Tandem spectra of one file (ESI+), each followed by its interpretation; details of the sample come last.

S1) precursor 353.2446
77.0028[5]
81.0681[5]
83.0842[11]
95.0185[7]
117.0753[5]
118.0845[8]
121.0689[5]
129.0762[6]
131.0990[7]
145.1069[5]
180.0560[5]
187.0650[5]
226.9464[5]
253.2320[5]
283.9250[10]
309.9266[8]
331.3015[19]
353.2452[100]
Ion formula C22H34NaO2+; adduct and structure open. This ion alone may not settle the call. RT 620 s.

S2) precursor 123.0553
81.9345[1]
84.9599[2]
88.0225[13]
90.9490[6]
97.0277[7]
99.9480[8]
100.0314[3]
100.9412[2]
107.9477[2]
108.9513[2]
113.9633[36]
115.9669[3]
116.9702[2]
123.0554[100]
Best ion formula, uncertain: C6H7N2O+. RT 810 s.

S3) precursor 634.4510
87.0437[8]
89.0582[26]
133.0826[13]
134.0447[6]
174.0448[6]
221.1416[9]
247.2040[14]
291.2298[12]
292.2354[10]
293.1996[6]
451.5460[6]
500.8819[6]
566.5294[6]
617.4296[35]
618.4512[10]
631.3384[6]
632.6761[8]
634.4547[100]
Best ion formula, uncertain: C33H64NO10+. RT 540 s.

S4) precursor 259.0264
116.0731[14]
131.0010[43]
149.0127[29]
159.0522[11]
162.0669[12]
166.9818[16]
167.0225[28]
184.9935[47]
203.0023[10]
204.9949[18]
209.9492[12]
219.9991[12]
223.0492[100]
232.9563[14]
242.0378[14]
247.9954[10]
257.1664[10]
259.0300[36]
Losses from the precursor: HCl to 223.0492, 3 H2O to 204.9949. No formula scored well. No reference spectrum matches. RT 826 s.

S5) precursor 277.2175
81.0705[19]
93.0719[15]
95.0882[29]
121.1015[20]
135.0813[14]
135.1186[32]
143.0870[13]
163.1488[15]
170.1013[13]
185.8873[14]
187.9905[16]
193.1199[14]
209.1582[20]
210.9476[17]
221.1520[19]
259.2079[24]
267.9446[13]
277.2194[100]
Losses from the precursor: H2O to 259.2079. By mass alone: 163.1488 C12H19+, 135.0813 C9H11O+, 121.1015 C9H13+, 81.0705 C6H9+. No formula scored well. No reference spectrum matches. RT 557 s.

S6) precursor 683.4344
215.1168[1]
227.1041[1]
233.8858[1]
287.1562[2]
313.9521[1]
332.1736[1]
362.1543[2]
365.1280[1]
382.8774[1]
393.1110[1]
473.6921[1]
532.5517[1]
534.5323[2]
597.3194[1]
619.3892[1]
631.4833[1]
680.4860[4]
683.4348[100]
Best ion formula, uncertain: C35H64NaO11+. This ion alone may not settle the call. RT 540 s.

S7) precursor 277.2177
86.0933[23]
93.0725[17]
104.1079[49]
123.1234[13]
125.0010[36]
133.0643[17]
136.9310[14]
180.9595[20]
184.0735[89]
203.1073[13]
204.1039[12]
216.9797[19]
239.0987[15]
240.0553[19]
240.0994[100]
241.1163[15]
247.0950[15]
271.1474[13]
No formula scored well. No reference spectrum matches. RT 472 s.

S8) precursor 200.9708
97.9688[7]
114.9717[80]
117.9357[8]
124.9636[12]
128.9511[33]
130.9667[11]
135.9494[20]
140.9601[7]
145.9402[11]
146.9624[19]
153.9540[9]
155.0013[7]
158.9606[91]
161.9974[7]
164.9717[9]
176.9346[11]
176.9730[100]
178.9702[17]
Reads as inorganic or metal-containing ion. Estimated probability 0.80. RT 823 s.

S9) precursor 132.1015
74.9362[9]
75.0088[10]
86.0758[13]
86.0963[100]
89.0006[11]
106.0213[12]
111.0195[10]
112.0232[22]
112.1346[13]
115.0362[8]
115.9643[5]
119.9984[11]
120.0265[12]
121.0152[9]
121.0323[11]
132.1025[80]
Ion C6H14NO2+, likely [M+H]+ of C6H13NO2; structure open. RT 522 s.

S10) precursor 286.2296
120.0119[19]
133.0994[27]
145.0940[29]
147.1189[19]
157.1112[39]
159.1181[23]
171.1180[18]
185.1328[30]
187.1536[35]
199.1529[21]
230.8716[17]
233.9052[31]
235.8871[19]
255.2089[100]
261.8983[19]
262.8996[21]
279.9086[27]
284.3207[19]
By mass alone: 171.1180 C13H15+, 159.1181 C12H15+. No formula scored well. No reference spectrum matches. RT 609 s.

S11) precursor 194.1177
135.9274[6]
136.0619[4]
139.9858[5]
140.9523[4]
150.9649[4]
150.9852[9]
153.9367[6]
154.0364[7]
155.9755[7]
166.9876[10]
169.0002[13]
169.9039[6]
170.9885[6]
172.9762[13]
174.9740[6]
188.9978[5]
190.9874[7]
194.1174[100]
Best ion formula, uncertain: C11H16NO2+. RT 792 s.

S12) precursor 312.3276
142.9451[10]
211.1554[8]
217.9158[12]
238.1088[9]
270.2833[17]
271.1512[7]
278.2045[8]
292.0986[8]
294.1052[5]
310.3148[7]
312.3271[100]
Best ion formula, uncertain: C20H42NO+. This scan alone may not settle the call. RT 682 s.

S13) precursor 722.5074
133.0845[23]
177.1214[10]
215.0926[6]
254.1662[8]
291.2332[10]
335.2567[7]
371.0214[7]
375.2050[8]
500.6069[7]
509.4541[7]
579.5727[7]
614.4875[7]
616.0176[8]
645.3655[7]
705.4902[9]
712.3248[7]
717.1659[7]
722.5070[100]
Best ion formula, uncertain: C37H72NO12+. This scan alone may not settle the call. RT 539 s.

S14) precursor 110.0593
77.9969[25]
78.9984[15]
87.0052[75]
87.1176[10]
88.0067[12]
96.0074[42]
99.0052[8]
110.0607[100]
Best ion formula, uncertain: C6H8NO+. Some main peaks are unassigned, so the spectrum may be mixed. RT 885 s.

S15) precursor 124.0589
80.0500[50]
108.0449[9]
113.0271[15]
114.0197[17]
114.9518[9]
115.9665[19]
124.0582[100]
No formula scored well. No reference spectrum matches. RT 569 s.

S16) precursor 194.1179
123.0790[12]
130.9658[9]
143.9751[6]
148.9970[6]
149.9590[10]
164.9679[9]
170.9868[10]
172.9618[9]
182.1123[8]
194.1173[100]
Best ion formula, uncertain: C11H16NO2+. RT 633 s.

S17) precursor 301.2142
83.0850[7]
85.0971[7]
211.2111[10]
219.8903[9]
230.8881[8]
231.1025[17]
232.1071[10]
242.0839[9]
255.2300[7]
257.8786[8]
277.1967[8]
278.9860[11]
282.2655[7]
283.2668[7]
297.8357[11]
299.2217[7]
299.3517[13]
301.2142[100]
Ion formula C18H30NaO2+; adduct and structure open. This ion alone may not settle the call. RT 587 s.

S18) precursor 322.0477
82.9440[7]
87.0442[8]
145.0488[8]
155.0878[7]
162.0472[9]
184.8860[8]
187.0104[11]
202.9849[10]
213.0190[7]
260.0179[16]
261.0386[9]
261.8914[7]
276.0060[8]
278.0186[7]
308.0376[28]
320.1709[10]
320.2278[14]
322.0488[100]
Losses from the precursor: C2H6O to 276.0060. By mass alone: 87.0442 C4H7O2+. No formula scored well. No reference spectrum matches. RT 774 s.

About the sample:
Sample origin: Mus musculus
Mass spectrometer: maXis
Treatment: poly I:C, no Streptococcus
Material: liver
Dataset: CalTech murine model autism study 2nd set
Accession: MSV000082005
